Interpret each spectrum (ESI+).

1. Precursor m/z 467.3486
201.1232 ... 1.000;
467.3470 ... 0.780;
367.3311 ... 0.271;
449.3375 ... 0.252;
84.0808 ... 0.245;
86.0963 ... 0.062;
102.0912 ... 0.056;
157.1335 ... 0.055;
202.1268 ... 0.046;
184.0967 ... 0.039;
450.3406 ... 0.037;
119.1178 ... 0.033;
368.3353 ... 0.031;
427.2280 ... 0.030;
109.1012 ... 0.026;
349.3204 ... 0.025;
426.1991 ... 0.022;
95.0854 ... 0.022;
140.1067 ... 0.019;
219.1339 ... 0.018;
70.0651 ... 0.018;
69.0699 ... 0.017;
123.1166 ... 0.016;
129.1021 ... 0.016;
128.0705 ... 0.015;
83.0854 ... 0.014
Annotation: Ranked ion formulas (unconfirmed): C26H47N2O5+ (83% of fragment height). Top candidate: [M+H]+ of C26H46N2O5. If C26H47N2O5+: fragments: 449.3375 C26H45N2O4+, 367.3311 C22H43N2O2+, 201.1232 C9H17N2O3+, 157.1335 C8H17N2O+, 102.0912 C5H12NO+, 86.0963 C5H12N+, 84.0808 C5H10N+. Mass differences fit H2O to 449.3375. Retention time: 639 s.

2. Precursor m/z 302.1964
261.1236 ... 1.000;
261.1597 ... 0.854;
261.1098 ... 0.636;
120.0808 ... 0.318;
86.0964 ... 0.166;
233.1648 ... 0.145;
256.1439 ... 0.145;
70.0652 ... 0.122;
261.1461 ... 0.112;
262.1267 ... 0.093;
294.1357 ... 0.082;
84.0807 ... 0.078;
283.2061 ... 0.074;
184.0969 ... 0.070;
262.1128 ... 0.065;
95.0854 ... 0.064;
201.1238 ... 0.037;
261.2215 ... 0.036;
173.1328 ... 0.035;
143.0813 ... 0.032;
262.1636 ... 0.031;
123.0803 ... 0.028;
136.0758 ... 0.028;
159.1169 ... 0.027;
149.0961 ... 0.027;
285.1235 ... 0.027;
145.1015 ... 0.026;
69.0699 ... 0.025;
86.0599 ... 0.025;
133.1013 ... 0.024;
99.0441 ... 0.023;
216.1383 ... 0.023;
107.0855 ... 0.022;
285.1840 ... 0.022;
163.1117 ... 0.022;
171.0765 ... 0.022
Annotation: Fragments with one fitting formula: 95.0854 C7H11+, 86.0964 C5H12N+, 84.0807 C5H10N+, 70.0652 C4H8N+. Retention time: 640 s.

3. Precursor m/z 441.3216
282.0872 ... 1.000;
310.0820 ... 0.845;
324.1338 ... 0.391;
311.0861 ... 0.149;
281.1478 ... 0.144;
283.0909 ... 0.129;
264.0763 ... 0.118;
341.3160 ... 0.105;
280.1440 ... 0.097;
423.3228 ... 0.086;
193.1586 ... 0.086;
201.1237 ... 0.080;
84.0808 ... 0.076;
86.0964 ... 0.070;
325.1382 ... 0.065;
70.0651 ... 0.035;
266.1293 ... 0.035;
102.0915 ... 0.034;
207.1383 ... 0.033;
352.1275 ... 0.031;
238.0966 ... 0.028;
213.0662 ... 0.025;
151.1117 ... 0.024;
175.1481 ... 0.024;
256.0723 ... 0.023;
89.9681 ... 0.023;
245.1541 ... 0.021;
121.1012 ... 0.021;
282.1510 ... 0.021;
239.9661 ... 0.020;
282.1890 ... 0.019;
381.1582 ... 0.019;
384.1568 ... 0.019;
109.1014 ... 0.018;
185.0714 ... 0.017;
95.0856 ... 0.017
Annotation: Best ion formula, uncertain: C25H45O6+. This ion alone may not settle the call. Much of the strong signal is not assigned to this ion. Retention time: 641 s.

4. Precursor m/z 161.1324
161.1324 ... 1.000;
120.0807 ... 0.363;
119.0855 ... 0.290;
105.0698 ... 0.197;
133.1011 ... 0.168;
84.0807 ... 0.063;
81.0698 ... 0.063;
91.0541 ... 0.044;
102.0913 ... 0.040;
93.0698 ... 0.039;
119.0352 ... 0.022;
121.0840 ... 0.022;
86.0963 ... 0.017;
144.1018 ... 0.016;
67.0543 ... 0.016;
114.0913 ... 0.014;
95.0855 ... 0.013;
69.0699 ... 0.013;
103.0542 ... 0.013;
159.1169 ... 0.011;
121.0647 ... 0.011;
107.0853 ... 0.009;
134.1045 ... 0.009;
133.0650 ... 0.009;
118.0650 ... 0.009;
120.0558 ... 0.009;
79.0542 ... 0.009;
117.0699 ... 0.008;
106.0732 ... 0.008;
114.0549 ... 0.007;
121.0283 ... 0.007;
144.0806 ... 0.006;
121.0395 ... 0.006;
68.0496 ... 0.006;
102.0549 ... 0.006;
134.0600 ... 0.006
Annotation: Mass differences fit C2H4 to 133.1011, C3H6 to 119.0855, C4H8 to 105.0698, C5H8 to 93.0698. Fragments with one fitting formula: 133.1011 C10H13+, 119.0855 C9H11+, 105.0698 C8H9+, 93.0698 C7H9+, 91.0541 C7H7+, 81.0698 C6H9+. Retention time: 643 s.

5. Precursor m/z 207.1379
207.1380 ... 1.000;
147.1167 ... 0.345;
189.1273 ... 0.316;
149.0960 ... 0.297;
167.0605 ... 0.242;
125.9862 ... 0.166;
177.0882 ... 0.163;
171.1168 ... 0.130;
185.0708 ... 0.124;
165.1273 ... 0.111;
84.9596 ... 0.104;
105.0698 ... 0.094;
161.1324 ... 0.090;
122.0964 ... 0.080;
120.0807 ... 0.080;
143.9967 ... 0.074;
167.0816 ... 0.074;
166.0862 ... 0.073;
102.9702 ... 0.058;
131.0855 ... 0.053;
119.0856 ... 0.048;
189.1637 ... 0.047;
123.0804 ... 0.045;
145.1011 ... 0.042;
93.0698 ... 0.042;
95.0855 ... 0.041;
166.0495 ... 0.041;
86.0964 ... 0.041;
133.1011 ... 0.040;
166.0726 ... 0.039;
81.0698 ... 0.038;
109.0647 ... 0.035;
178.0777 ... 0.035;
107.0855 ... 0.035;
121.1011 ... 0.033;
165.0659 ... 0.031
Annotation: Mass differences fit H2O to 189.1273, 2 H2O to 171.1168, C2H2O to 165.1273, C2H4O2 to 147.1167. Fragments with one fitting formula: 165.1273 C11H17O+, 161.1324 C12H17+, 149.0960 C10H13O+, 147.1167 C11H15+, 145.1011 C11H13+, 133.1011 C10H13+, 131.0855 C10H11+, 123.0804 C8H11O+, 121.1011 C9H13+, 119.0856 C9H11+, 109.0647 C7H9O+, 107.0855 C8H11+, 105.0698 C8H9+, 95.0855 C7H11+, 93.0698 C7H9+, 86.0964 C5H12N+, 81.0698 C6H9+. Retention time: 643 s.

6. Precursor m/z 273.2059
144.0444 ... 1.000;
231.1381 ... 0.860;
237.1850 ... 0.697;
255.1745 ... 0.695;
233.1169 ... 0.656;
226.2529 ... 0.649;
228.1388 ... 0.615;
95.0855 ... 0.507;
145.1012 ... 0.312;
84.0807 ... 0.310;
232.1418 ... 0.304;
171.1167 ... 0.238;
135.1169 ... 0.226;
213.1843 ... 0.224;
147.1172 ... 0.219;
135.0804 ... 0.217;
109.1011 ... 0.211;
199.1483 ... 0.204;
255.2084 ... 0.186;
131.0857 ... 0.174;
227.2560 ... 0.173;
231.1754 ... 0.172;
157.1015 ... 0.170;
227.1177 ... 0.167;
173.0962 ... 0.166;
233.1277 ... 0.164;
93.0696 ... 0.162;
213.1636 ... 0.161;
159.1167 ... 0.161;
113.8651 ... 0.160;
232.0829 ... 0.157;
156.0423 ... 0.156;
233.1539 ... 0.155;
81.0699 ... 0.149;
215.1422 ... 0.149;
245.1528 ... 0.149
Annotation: Mass differences fit 2 H2O to 237.1850, C2H4O2 to 213.1843. Fragments with one fitting formula: 109.1011 C8H13+, 95.0855 C7H11+, 84.0807 C5H10N+, 81.0699 C6H9+. Retention time: 645 s.

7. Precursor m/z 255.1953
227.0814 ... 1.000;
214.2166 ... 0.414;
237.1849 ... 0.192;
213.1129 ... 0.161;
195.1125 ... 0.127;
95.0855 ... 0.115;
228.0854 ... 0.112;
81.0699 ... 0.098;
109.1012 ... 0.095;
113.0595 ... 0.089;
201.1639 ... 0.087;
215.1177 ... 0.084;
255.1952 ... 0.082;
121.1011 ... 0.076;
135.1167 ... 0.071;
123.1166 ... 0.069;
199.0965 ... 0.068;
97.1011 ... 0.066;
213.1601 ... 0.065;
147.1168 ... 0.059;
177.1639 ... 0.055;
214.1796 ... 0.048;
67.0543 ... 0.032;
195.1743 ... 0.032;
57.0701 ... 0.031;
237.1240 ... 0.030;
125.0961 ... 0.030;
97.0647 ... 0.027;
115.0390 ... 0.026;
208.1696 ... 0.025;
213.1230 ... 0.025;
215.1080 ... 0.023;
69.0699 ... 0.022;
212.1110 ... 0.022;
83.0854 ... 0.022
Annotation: Composition C15H27O3+; not identified further. Retention time: 646 s.

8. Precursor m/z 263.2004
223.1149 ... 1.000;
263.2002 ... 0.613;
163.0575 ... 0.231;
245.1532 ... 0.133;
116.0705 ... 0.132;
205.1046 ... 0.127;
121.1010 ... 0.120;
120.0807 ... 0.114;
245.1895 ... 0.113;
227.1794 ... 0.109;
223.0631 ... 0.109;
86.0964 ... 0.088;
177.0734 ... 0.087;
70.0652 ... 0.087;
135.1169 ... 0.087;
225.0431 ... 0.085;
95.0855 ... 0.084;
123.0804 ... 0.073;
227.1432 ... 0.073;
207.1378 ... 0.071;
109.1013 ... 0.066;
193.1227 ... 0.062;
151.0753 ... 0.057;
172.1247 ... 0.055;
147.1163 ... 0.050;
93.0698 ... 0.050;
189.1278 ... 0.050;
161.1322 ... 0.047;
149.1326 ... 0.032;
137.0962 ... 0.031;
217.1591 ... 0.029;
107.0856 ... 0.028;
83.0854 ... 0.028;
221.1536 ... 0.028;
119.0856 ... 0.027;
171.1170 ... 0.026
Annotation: Mass differences fit H2O to 245.1895, 2 H2O to 227.1794. Fragments with one fitting formula: 151.0753 C9H11O2+, 147.1163 C11H15+, 135.1169 C10H15+, 123.0804 C8H11O+, 121.1010 C9H13+, 109.1013 C8H13+, 95.0855 C7H11+, 86.0964 C5H12N+, 70.0652 C4H8N+. Retention time: 646 s.

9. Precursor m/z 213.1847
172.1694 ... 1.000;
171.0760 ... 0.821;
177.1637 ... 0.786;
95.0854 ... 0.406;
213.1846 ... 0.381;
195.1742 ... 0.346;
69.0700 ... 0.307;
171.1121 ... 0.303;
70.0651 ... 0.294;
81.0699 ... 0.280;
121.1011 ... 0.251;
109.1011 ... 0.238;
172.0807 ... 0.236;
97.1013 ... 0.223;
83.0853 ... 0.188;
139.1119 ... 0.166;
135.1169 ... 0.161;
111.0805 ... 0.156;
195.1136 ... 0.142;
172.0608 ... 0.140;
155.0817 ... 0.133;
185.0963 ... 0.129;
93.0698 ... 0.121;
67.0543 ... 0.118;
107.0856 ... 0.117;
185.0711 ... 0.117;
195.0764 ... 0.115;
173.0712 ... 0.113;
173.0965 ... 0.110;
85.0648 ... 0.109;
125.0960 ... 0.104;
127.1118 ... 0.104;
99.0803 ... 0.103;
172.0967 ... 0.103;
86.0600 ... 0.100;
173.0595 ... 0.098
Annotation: Mass differences fit H2O to 195.1742, 2 H2O to 177.1637. Fragments with one fitting formula: 172.1694 C10H22NO+, 139.1119 C9H15O+, 127.1118 C8H15O+, 125.0960 C8H13O+, 111.0805 C7H11O+, 109.1011 C8H13+, 99.0803 C6H11O+, 97.1013 C7H13+, 95.0854 C7H11+, 85.0648 C5H9O+, 83.0853 C6H11+, 81.0699 C6H9+, 69.0700 C5H9+, 67.0543 C5H7+. Retention time: 650 s.

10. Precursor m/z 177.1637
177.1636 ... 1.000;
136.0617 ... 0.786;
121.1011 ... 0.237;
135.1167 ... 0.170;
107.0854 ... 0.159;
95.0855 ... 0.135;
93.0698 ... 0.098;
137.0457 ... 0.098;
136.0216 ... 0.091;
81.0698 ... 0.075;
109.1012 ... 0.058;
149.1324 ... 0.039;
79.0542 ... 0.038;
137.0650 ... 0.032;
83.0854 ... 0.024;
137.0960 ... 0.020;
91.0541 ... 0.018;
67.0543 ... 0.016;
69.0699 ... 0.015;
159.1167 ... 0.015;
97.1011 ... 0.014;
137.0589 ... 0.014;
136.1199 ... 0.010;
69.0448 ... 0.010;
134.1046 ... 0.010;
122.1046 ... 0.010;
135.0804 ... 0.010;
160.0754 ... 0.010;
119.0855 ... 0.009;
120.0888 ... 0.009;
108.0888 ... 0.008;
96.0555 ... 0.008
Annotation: Composition C13H21+; not identified further. Retention time: 651 s.

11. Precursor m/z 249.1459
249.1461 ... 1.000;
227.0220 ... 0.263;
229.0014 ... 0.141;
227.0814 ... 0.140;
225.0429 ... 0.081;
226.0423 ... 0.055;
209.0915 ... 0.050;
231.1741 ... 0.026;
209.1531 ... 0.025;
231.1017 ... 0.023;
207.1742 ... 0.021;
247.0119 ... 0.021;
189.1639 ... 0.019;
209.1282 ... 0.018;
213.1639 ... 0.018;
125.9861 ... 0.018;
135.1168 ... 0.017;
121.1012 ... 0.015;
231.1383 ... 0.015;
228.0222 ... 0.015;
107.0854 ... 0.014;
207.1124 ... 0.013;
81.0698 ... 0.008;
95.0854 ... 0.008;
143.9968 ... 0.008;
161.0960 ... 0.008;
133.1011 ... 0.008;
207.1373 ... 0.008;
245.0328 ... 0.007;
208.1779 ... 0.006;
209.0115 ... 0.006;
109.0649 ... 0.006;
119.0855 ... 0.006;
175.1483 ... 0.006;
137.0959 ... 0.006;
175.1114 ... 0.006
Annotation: Fragments with one fitting formula: 135.1168 C10H15+, 121.1012 C9H13+, 107.0854 C8H11+. Retention time: 653 s.

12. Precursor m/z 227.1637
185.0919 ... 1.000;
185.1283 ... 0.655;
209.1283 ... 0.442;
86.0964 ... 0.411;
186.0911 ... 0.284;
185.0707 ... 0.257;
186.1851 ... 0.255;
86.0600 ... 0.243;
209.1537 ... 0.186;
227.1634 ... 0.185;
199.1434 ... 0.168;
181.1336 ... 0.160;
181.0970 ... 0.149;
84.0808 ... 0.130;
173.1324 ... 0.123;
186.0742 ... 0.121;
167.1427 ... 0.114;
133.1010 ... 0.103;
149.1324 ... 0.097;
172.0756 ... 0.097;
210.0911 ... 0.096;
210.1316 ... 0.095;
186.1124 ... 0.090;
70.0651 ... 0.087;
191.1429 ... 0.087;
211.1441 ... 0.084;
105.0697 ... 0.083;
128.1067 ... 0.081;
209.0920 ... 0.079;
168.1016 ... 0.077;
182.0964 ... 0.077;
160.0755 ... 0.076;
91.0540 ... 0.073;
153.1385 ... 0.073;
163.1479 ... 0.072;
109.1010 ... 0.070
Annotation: Mass differences fit H2O to 209.1537, 3 H2O to 173.1324, C2H4O2 to 167.1427. Fragments with one fitting formula: 167.1427 C11H19O+, 163.1479 C12H19+, 153.1385 C9H17N2+, 149.1324 C11H17+, 109.1010 C8H13+. Retention time: 655 s.

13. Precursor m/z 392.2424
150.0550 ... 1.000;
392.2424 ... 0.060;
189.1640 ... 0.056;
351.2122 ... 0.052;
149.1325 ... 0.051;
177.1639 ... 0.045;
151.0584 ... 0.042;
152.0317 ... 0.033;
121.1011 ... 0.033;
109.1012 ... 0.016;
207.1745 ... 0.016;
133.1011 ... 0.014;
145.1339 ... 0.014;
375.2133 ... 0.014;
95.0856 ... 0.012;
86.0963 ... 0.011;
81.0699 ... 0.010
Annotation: Ranked ion formulas (unconfirmed): C22H34NO5+ (75% of fragment height). Top candidate: [M+NH4]+ of C22H30O5. If C22H34NO5+: fragments: 189.1640 C14H21+, 177.1639 C13H21+, 150.0550 C8H8NO2+, 149.1325 C11H17+. Retention time: 657 s.

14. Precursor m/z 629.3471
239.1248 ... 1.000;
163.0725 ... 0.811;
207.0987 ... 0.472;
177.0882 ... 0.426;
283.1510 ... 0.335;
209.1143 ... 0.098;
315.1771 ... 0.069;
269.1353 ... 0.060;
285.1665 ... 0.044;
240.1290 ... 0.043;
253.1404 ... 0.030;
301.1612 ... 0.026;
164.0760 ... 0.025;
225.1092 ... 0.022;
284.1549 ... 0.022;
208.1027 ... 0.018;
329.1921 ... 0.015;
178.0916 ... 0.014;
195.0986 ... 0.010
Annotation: Best ion formula, uncertain: C26H50N6NaO10+. This ion alone may not settle the call. Retention time: 657 s.

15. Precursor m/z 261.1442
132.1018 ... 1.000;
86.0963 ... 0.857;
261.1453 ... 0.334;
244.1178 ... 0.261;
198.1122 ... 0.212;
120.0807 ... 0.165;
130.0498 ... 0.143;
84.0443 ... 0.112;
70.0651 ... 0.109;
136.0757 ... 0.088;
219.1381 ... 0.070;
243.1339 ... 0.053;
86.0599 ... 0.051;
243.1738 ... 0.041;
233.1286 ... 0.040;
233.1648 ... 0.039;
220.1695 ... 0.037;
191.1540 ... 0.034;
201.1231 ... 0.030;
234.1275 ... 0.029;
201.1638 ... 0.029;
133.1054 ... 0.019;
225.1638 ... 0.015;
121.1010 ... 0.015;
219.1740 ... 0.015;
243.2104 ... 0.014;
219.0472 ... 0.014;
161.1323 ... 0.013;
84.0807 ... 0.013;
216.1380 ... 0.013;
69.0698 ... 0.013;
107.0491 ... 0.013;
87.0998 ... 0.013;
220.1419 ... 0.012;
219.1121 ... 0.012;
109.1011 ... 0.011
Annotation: Tentatively 2-[[(4S)-4-amino-4-carboxybutanoyl]amino]hexanoic acid, CCCCC(NC(=O)CCC(N)C(=O)O)C(=O)O or a related isomer (C11H20N2O5, [M+H]+). Likely class: Carboxylic acids and derivatives. Retention time: 658 s.
Candidates for C11H20N2O5 [M+H]+, with the chance of each: gamma-Glutamylleucine, CC(C)CC(NC(=O)CCC(N)C(=O)O)C(=O)O: 0.30; gamma-Glu-Ile, CCC(C)C(NC(=O)CCC(N)C(=O)O)C(=O)O: 0.15; 2-[[(4S)-4-amino-4-carboxybutanoyl]amino]hexanoic acid, CCCCC(NC(=O)CCC(N)C(=O)O)C(=O)O: 0.08; none of these: 0.47
Peak formulas, by exact mass: 70.0651: C4H8N+; 84.0443: C4H6NO+; 86.0599: C4H8NO+; 86.0963: C5H12N+; 120.0807: C8H10N+; 130.0498: C5H8NO3+; 132.1018: C6H14NO2+; 136.0757: C8H10NO+; 198.1122: C10H16NO3+; 243.1339: C11H19N2O4+; 244.1178: C11H18NO5+; 261.1453: C11H21N2O5+ precursor

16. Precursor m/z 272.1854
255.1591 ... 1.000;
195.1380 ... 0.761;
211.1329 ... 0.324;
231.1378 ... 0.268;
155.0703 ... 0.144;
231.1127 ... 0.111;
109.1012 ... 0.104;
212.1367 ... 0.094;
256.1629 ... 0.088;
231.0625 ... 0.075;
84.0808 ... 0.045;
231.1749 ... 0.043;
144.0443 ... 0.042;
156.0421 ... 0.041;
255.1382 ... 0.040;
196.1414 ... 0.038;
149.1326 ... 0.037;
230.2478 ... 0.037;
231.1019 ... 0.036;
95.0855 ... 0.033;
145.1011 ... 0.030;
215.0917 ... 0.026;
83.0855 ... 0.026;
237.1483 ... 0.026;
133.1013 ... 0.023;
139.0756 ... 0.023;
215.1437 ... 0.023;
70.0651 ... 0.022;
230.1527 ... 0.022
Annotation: Likely formula C14H22O4 ([M+NH4]+, ion C14H26NO4+). Retention time: 660 s.
Peak formulas, by exact mass: 109.1012: C8H13+; 155.0703: C8H11O3+; 195.1380: C12H19O2+; 211.1329: C12H19O3+; 255.1591: C14H23O4+

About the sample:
Organism: Micromonospora chokoriensis
Mass spectrometer: Q Exactive
Extract: Bligh and Dyer extraction, lower layer, methanol reconstituted
Method: Q Exactive
Medium: A1 agar
Data set: Micromonospora DesFerrioxamines
